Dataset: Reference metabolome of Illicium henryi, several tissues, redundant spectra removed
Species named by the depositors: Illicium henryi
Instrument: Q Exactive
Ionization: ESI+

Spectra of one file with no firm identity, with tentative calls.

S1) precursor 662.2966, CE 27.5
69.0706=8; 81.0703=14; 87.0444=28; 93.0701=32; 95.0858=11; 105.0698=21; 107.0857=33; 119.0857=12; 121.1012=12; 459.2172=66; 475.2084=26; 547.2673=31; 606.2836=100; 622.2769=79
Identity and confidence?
Neutral losses: C8H13NO5 to 459.2172. Fragments with one fitting formula: 121.1012 C9H13+, 119.0857 C9H11+, 107.0857 C8H11+, 105.0698 C8H9+, 95.0858 C7H11+, 93.0701 C7H9+, 87.0444 C4H7O2+, 81.0703 C6H9+. Formula: undetermined. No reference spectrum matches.

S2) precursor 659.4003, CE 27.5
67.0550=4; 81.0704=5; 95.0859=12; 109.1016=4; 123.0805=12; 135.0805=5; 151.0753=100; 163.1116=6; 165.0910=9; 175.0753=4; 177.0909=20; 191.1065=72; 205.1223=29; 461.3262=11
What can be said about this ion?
Tentative formulas, best first: C34H59O12+ (score 0.75, explains 94%). Top candidate: [M+H]+ of C34H58O12. Assuming C34H59O12+: assigned ions: 461.3262 C28H45O5+, 205.1223 C13H17O2+, 191.1065 C12H15O2+, 177.0909 C11H13O2+, 175.0753 C11H11O2+, 165.0910 C10H13O2+, 163.1116 C11H15O+, 151.0753 C9H11O2+, 135.0805 C9H11O+, 123.0805 C8H11O+, 109.1016 C8H13+, 95.0859 C7H11+, 81.0704 C6H9+, 67.0550 C5H7+. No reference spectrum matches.

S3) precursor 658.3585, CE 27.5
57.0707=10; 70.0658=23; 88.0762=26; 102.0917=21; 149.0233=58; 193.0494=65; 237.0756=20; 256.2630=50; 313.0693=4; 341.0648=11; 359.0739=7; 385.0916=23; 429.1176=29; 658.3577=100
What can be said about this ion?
Tentative formulas, best first: C36H52NO10+ (score 0.66, explains 86%). Assuming C36H52NO10+: fragment formulas: 429.1176 C22H21O9+, 385.0916 C20H17O8+, 256.2630 C16H34NO+, 237.0756 C12H13O5+, 193.0494 C10H9O4+, 149.0233 C8H5O3+, 57.0707 C4H9+. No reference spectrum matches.

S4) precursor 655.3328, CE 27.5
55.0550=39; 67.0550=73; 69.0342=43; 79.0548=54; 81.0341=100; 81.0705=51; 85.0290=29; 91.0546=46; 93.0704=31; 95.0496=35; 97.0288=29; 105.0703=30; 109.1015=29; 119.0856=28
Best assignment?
Best ion formula, uncertain: C33H51O13+.
Peaks: 55.0550: C4H7+; 67.0550: C5H7+; 69.0342: C4H5O+; 79.0548: C6H7+; 81.0341: C5H5O+; 81.0705: C6H9+; 85.0290: C4H5O2+; 91.0546: C7H7+; 93.0704: C7H9+; 95.0496: C6H7O+; 97.0288: C5H5O2+; 105.0703: C8H9+; 109.1015: C8H13+; 119.0856: C9H11+

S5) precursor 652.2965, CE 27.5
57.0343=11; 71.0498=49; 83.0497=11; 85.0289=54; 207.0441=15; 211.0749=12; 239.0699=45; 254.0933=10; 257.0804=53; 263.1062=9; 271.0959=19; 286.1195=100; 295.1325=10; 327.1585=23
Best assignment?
Best ion formula, uncertain: C32H46NO13+.
Peaks: 57.0343: C3H5O+; 71.0498: C4H7O+; 83.0497: C5H7O+; 85.0289: C4H5O2+; 211.0749: C14H11O2+; 239.0699: C15H11O3+; 257.0804: C15H13O4+; 263.1062: C18H15O2+; 271.0959: C16H15O4+; 286.1195: C17H18O4+•; 295.1325: C19H19O3+; 327.1585: C20H23O4+

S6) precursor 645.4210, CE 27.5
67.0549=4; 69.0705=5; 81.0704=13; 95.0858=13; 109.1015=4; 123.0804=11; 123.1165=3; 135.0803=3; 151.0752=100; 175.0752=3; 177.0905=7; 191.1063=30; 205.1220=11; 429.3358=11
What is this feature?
Tentative formulas, best first: C34H61O11+ (score 0.75, explains 87%). Top candidate: [M+H]+ of C34H60O11. Assuming C34H61O11+: assigned ions: 205.1220 C13H17O2+, 191.1063 C12H15O2+, 177.0905 C11H13O2+, 151.0752 C9H11O2+, 123.0804 C8H11O+, 95.0858 C7H11+, 81.0704 C6H9+, 69.0705 C5H9+, 67.0549 C5H7+. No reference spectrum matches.

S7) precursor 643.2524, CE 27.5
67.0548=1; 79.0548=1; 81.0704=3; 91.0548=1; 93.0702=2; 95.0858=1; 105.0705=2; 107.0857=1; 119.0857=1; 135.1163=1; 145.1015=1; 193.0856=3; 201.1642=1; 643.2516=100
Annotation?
Fragments with one fitting formula: 145.1015 C11H13+, 119.0857 C9H11+, 107.0857 C8H11+, 105.0705 C8H9+, 95.0858 C7H11+, 93.0702 C7H9+, 91.0548 C7H7+, 81.0704 C6H9+, 79.0548 C6H7+, 67.0548 C5H7+. Possible markers: 91.0548 (benzyl or tropylium). Formula: undetermined. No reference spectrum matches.

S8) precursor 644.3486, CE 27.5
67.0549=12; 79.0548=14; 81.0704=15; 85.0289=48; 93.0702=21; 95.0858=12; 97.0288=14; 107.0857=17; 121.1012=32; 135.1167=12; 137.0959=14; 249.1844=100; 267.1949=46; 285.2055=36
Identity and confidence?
Best ion formula, uncertain: C28H54NO15+.
Peaks: 67.0549: C5H7+; 79.0548: C6H7+; 81.0704: C6H9+; 85.0289: C4H5O2+; 93.0702: C7H9+; 95.0858: C7H11+; 97.0288: C5H5O2+; 107.0857: C8H11+; 121.1012: C9H13+; 135.1167: C10H15+; 137.0959: C9H13O+; 249.1844: C16H25O2+; 267.1949: C16H27O3+; 285.2055: C16H29O4+

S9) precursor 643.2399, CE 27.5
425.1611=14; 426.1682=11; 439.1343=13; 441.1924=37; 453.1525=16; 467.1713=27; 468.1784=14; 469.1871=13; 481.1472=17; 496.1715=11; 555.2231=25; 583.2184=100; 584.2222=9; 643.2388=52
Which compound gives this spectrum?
Best ion formula, uncertain: C34H35N4O9+.
Peaks: 439.1343: C31H19O3+; 453.1525: C23H23N3O7+•; 481.1472: C24H23N3O8+•; 496.1715: C25H26N3O8+; 555.2231: C31H31N4O6+ loss of C3H4O3; 583.2184: C32H31N4O7+ loss of C2H4O2; 643.2388: C34H35N4O9+ (precursor)

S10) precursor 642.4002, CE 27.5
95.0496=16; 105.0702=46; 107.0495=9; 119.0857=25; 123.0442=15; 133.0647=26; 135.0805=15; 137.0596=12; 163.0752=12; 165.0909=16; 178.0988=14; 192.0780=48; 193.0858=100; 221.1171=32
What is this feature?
Tentative formulas, best first: C37H56NO8+ (score 0.71, explains 100%). Assuming C37H56NO8+: fragments: 221.1171 C13H17O3+, 193.0858 C11H13O3+, 165.0909 C10H13O2+, 163.0752 C10H11O2+, 137.0596 C8H9O2+, 135.0805 C9H11O+, 133.0647 C9H9O+, 123.0442 C7H7O2+, 119.0857 C9H11+, 107.0495 C7H7O+, 105.0702 C8H9+, 95.0496 C6H7O+. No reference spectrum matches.

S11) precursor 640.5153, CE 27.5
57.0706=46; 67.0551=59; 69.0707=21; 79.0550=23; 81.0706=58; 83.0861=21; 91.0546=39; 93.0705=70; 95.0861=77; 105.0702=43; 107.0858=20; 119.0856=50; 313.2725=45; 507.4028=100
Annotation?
Best ion formula, uncertain: C37H70NO7+.
Peaks: 57.0706: C4H9+; 67.0551: C5H7+; 69.0707: C5H9+; 79.0550: C6H7+; 81.0706: C6H9+; 83.0861: C6H11+; 91.0546: C7H7+; 93.0705: C7H9+; 95.0861: C7H11+; 105.0702: C8H9+; 107.0858: C8H11+; 119.0856: C9H11+

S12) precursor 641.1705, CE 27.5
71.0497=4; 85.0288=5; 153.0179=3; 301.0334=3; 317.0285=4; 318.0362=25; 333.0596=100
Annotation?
The ion is C28H33O17+.

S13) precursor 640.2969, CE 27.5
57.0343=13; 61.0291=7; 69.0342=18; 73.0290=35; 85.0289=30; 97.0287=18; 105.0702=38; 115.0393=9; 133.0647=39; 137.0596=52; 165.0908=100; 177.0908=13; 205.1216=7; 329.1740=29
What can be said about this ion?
Best ion formula, uncertain: C31H46NO13+.
Peaks: 57.0343: C3H5O+; 61.0291: C2H5O2+; 69.0342: C4H5O+; 73.0290: C3H5O2+; 85.0289: C4H5O2+; 97.0287: C5H5O2+; 105.0702: C8H9+; 115.0393: C5H7O3+; 133.0647: C9H9O+; 137.0596: C8H9O2+; 165.0908: C10H13O2+; 177.0908: C11H13O2+; 205.1216: C13H17O2+

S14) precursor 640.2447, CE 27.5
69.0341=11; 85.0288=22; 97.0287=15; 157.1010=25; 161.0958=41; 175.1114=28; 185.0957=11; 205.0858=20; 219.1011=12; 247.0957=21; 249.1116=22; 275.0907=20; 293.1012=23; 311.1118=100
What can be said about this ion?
Likely formula C26H38O17 ([M+NH4]+, ion C26H42NO17+).
Peaks: 69.0341: C4H5O+; 85.0288: C4H5O2+; 97.0287: C5H5O2+; 157.1010: C12H13+; 161.0958: C11H13O+; 175.1114: C12H15O+; 185.0957: C13H13O+; 205.0858: C12H13O3+; 219.1011: C13H15O3+; 249.1116: C14H17O4+

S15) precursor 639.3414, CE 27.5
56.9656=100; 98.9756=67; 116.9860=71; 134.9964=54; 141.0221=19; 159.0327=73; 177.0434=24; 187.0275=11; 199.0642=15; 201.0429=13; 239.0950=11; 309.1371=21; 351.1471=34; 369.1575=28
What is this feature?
Formula: undetermined. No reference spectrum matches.
